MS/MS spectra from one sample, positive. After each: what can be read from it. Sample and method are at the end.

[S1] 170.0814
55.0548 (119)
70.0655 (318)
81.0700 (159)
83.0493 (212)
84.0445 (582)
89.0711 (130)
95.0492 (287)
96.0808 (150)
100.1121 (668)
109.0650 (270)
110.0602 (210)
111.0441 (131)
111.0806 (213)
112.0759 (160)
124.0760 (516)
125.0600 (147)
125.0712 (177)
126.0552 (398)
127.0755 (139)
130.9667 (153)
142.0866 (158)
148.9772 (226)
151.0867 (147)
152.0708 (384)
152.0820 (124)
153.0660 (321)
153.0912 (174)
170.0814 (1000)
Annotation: Losses from the precursor: H2O to 152.0708, CH2O2 to 124.0760, C2H4O2 to 110.0602, C2H5NO2 to 95.0492. Fragment formulas: 152.0708 C8H10NO2+, 126.0552 C6H8NO2+, 124.0760 C7H10NO+, 95.0492 C6H7O+, 84.0445 C4H6NO+, 70.0655 C4H8N+. Composition C8H12NO3+; not identified further. Observed at 0.4 min.

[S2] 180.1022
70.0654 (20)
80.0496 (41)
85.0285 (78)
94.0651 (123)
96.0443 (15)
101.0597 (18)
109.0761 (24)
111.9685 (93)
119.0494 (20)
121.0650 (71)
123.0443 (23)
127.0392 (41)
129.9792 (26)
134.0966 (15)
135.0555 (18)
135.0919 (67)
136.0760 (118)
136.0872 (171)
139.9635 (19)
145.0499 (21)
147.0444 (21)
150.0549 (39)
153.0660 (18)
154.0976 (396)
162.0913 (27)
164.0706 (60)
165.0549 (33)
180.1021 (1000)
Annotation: Peaks explained: 136.0760 C8H10NO+, 121.0650 C8H9O+, 94.0651 C6H8N+, 85.0285 C4H5O2+. Composition C10H14NO2+; not identified further. Observed at 0.4 min.

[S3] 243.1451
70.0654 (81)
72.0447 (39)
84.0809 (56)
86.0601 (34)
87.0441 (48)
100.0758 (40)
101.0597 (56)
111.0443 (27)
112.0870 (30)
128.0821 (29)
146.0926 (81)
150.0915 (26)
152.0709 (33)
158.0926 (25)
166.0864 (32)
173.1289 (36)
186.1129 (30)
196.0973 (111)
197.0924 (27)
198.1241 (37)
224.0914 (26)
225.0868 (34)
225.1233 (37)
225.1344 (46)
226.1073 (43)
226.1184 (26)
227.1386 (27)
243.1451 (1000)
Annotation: Losses from the precursor: NH3 to 226.1184, H2O to 225.1344, CH3NO to 198.1241. Fragment formulas: 146.0926 C5H12N3O2+, 84.0809 C5H10N+, 70.0654 C4H8N+. Likely formula C10H18N4O3 ([M+H]+, ion C10H19N4O3+). Observed at 0.4 min.

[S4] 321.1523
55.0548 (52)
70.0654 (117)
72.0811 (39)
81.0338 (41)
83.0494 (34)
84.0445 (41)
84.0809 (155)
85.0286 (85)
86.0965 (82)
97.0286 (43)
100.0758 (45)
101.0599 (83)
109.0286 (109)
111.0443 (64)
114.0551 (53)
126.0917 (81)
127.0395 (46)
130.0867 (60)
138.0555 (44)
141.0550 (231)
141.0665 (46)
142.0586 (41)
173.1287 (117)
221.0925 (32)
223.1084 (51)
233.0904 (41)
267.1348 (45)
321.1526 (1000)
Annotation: Low-mass fragments fit 173.1287 C8H17N2O2+, 141.0550 C7H9O3+, 109.0286 C6H5O2+, 84.0809 C5H10N+, 70.0654 C4H8N+. Possible markers: 84.0809 (lysine or pipecolate immonium), 70.0654 (proline immonium). No formula scored well. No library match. Observed at 0.5 min.

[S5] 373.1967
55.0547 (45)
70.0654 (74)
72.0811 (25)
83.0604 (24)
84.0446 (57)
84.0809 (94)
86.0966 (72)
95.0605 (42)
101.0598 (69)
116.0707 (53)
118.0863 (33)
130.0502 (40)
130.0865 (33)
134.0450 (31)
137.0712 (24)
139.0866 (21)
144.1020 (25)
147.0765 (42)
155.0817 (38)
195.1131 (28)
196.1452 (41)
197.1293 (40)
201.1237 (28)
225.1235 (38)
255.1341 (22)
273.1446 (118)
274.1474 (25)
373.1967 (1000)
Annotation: Tentative composition C17H29N2O7+. Another ion of the same compound would help confirm this. Observed at 0.5 min.

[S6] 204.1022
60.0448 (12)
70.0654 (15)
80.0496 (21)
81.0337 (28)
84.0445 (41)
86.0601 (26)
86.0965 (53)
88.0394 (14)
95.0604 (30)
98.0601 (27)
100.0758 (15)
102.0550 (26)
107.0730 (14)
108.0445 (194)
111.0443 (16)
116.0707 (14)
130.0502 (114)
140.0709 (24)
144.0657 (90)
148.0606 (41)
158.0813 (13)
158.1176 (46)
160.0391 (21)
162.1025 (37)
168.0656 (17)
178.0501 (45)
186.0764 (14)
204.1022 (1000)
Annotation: Composition C12H14NO2+; not identified further. Another ion of the same compound would help confirm this. Observed at 0.4 min.

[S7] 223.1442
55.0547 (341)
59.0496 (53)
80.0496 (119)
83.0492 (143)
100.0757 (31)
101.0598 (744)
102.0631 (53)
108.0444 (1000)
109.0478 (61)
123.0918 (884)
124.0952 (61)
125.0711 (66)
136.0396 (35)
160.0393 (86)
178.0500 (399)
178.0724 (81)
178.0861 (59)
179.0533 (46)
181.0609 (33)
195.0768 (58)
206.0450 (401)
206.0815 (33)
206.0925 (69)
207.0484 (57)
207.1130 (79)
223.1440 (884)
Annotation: Main product ions: 123.0918 C7H11N2+, 108.0444 C6H6NO+. Tentative composition C12H19N2O2+. Observed at 0.4 min.

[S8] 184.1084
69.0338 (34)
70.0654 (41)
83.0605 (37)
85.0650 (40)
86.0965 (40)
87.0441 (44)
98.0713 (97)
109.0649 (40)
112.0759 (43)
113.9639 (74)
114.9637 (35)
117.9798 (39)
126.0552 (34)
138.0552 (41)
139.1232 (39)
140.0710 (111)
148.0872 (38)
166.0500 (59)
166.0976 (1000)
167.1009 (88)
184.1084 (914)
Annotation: Losses from the precursor: H2O to 166.0976. Fragments: 166.0976 C8H12N3O+, 140.0710 C7H10NO2+, 98.0713 C4H8N3+. Tentative composition C8H14N3O2+. Observed at 0.5 min.
